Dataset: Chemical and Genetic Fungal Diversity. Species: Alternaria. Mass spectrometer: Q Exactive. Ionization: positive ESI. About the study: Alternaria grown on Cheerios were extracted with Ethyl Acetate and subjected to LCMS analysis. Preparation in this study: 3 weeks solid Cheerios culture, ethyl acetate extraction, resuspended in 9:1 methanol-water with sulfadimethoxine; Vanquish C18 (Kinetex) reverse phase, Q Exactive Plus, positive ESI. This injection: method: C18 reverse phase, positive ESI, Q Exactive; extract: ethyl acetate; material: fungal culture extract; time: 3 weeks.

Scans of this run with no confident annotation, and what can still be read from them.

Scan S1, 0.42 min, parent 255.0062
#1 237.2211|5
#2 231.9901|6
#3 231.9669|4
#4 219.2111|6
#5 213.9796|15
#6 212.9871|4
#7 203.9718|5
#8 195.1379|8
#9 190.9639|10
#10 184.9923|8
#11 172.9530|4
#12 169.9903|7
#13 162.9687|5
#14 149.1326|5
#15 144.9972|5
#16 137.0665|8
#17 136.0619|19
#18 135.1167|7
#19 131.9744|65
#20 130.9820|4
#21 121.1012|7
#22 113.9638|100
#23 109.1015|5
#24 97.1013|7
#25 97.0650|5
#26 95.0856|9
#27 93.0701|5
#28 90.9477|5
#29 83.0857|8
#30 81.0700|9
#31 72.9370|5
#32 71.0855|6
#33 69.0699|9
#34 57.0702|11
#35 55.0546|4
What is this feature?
Probably not a sample metabolite as such: iron adduct ion, FeC8H11N2O4+. Confidence 0.81.

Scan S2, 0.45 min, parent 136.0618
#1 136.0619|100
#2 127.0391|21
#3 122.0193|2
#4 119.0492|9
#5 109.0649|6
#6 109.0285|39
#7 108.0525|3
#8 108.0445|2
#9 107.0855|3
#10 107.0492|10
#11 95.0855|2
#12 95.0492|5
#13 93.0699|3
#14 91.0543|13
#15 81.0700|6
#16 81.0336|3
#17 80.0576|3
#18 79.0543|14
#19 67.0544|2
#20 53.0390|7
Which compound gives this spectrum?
Tentative composition C5H6N5+.

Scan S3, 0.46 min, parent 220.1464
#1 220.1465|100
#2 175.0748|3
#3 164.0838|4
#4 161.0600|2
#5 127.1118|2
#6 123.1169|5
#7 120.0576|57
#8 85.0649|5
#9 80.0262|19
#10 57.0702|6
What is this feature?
Ion C11H23ClNO+, likely [M+H]+ of C11H22ClNO; structure open. Confidence 0.77.
Possible structures for C11H22ClNO [M+H]+ (probability): CC1(C)CC(O)CC(C)(C)N1CCCl (in silico), p=0.18; not listed, p=0.82

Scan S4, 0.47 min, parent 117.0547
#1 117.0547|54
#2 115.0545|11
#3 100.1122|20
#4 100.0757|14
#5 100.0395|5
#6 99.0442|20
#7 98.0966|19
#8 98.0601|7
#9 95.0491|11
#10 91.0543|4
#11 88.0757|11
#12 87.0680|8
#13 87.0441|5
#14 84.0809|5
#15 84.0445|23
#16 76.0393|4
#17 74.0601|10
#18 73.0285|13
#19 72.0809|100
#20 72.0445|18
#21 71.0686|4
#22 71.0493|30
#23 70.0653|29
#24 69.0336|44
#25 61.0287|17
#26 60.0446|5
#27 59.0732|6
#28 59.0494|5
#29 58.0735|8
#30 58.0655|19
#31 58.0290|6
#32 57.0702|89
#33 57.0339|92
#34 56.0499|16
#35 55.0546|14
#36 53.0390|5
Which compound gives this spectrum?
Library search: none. No formula scored well. Precursor loses H2O to 99.0442, CH2O2 to 71.0493, C2H4O2 to 57.0339. Small ions: 99.0442 C5H7O2+, 72.0445 C3H6NO+, 71.0493 C4H7O+, 69.0336 C4H5O+, 61.0287 C2H5O2+, 57.0702 C4H9+, 57.0339 C3H5O+, 56.0499 C3H6N+.

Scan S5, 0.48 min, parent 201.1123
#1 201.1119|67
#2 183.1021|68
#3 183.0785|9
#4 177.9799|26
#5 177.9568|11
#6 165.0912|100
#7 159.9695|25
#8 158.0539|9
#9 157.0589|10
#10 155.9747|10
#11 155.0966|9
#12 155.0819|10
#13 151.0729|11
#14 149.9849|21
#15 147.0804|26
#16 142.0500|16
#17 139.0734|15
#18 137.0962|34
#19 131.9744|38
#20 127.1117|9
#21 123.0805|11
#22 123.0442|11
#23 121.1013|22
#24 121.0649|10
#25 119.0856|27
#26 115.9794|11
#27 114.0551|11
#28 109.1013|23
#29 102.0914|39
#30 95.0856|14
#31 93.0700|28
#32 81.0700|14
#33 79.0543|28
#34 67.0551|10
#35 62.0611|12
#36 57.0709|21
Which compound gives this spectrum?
Ion C10H17O4+, likely [M+H]+ of C10H16O4; structure open. Confidence 0.79.

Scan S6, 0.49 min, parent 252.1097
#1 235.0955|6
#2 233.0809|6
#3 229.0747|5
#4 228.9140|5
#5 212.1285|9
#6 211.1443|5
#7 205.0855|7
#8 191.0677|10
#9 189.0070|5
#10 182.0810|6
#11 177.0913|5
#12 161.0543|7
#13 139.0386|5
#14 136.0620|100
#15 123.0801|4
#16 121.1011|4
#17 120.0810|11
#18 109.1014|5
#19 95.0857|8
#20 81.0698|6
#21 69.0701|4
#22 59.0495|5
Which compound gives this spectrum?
Tentative composition C10H14N5O3+. Confidence 0.68.

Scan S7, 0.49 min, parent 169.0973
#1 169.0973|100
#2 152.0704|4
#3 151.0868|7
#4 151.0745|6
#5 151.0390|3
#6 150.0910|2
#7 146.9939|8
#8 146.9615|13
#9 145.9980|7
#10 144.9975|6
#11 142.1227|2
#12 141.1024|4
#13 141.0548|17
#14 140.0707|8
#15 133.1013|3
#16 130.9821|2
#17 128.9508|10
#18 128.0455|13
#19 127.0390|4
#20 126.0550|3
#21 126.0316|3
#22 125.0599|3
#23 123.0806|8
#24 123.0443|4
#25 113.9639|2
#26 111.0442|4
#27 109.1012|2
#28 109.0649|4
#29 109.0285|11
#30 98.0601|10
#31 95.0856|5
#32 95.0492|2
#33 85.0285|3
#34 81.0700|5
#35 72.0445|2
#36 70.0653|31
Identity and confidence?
Ion C8H13N2O2+, likely [M+H]+ of C8H12N2O2; structure open. Confidence 0.81.
Possible structures for C8H12N2O2 [M+H]+ (probability): Cyclo(-Ala-Pro), CC1N=C(O)C2CCCN2C1=O, p=0.20; not listed, p=0.80

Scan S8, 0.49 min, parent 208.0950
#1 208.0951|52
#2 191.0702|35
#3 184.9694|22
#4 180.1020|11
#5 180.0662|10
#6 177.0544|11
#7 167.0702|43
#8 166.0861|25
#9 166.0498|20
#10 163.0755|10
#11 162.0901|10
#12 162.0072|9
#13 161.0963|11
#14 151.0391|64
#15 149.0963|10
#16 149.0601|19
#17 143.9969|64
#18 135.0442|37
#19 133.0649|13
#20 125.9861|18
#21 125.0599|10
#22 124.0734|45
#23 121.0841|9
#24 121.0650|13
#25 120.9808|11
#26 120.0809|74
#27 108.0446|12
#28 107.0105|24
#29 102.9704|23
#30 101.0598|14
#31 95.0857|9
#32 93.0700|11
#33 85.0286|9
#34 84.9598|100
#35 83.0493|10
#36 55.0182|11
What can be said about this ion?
Tentative composition C9H15NNaO3+. This ion alone may not settle the call.
